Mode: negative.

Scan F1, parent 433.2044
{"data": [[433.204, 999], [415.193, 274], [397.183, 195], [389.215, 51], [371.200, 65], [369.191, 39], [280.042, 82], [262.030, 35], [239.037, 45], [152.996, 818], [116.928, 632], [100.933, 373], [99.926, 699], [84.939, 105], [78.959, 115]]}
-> Losses from the precursor: H2O to 415.193, 2 H2O to 397.183. No formula scored well. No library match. Elutes at 6.3 min. CE 30.

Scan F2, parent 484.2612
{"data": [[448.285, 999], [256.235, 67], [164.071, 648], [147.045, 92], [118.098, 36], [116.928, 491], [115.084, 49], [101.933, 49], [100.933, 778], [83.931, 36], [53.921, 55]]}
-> Losses from the precursor: HCl to 448.285. Ion C29H39ClNO3-, likely [M+Cl]- of C29H39NO3; structure open. Elutes at 6.3 min. CE 30.

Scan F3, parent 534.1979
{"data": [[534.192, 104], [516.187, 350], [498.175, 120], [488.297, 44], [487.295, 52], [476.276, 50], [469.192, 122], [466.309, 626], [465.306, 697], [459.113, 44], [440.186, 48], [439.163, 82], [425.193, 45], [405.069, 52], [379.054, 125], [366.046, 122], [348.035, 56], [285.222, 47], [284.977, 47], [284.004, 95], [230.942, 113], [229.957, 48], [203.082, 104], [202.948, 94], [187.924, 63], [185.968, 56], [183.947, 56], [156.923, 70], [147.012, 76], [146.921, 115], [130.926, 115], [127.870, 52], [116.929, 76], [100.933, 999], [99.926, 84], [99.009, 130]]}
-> Losses from the precursor: H2O to 516.187. No formula scored well. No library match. Elutes at 6.4 min. CE 30.

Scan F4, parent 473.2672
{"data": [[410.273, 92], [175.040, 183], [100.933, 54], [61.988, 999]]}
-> Candidate ion formulas, none certain: C23H41N2O6S-, score 0.17. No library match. Elutes at 6.5 min. CE 30.

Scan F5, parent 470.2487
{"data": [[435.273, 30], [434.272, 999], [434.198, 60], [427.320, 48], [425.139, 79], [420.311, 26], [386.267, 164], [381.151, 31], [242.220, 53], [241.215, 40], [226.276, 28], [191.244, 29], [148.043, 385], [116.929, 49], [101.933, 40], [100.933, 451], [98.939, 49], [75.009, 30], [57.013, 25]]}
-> Losses from the precursor: HCl to 434.272. Ion C25H41ClNO3S-, likely [M+Cl]- of C25H41NO3S; structure open. Another ion of the same compound would help confirm this. Elutes at 6.4 min. CE 30.

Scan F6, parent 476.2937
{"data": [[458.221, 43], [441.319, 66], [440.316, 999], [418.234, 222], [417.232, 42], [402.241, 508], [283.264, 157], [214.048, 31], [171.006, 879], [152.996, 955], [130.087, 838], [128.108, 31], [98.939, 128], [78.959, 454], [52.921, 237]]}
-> Losses from the precursor: HCl to 440.316. Best ion formula, uncertain: C28H43ClNO3-. Another ion of the same compound would help confirm this. The spectrum may be mixed. Elutes at 6.6 min. CE 30.

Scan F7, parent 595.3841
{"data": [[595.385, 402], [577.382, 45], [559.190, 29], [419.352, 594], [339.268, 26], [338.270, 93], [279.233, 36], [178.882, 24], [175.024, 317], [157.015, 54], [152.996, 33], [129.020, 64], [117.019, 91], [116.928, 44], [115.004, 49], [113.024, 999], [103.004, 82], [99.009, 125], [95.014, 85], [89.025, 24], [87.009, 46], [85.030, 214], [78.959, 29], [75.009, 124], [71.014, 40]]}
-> Losses from the precursor: C6H8O6 to 419.352. Best ion formula, uncertain: C33H55O9-. Elutes at 6.3 min. CE 30.

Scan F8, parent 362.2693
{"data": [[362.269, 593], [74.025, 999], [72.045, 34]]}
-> Tentatively the lipid FA 20:3 amide of glycine (C22H37NO3, [M-H]-). Elutes at 6.3 min. CE 30.

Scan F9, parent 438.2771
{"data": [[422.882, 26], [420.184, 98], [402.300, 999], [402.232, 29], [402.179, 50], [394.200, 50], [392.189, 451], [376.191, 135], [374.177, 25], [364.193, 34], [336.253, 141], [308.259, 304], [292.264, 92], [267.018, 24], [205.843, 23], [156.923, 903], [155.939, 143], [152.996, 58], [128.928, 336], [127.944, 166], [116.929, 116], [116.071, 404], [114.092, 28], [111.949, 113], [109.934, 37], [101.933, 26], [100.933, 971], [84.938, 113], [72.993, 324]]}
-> Losses from the precursor: HCl to 402.300. The ion is C25H41ClNO3-. Another ion of the same compound would help confirm this. Some main peaks are unassigned, so the spectrum may be mixed. The spectrum may be mixed. Elutes at 6.5 min. CE 30.

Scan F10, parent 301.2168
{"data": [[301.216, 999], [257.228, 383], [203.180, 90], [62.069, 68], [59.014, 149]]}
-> Losses from the precursor: CO2 to 257.228. The ion is C20H29O2-. Elutes at 6.4 min. CE 30.

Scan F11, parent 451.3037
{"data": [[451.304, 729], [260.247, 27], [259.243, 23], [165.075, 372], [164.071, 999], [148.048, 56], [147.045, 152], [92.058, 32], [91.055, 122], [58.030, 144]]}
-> Tentatively the lipid FA 20:4 amide of phenylalanine (C29H41NO3, [M-H]-). The selected precursor is its M+1 isotope peak. Elutes at 6.6 min. CE 30.

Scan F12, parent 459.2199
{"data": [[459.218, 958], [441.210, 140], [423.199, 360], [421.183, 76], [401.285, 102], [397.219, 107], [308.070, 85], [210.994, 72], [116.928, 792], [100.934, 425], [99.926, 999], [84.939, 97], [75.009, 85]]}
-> Losses from the precursor: H2O to 441.210, 2 H2O to 423.199. No formula scored well. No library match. Elutes at 6.5 min. CE 30.

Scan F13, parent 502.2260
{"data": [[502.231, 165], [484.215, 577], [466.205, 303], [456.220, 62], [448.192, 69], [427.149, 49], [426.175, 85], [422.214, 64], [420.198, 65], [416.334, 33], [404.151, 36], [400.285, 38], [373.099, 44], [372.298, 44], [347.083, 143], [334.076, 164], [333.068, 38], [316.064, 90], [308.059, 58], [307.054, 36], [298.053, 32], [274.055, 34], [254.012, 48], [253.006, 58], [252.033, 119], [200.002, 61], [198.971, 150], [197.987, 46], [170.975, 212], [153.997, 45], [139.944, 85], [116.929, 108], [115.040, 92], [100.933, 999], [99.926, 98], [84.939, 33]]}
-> Losses from the precursor: H2O to 484.215, 2 H2O to 466.205. No formula scored well. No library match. Elutes at 6.5 min. CE 30.

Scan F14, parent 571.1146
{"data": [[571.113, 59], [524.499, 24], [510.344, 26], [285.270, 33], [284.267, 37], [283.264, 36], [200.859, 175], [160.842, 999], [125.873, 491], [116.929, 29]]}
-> Likely inorganic or metal-containing ion. Elutes at 6.5 min. CE 30.

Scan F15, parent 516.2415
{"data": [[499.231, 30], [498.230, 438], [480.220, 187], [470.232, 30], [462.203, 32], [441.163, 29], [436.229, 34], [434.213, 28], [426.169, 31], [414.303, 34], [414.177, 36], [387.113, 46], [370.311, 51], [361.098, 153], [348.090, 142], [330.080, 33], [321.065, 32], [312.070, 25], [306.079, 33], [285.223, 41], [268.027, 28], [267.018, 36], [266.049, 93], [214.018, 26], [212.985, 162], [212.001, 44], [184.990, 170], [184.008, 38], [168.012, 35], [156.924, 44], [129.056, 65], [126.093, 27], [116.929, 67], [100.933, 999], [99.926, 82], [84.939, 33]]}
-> Losses from the precursor: 2 H2O to 480.220. No formula scored well. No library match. Elutes at 6.7 min. CE 30.

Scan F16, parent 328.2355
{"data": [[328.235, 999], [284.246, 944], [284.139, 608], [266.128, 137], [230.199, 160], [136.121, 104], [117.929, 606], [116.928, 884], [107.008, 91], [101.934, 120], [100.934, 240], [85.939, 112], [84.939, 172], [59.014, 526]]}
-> Losses from the precursor: CO2 to 284.246. The ion is C22H31O2-. The selected precursor is its M+1 isotope peak. Elutes at 6.6 min. CE 30.

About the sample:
Organism: Mus musculus
Acquired on: Thermo Orbitrap Exploris 120
Dose: 12 mg/kg
Treatment: sodium fluoride (gavage)
Strain: C57BL/6J
Time: 8 weeks
Material: ileal contents
Extract: 80% methanol-water
Title: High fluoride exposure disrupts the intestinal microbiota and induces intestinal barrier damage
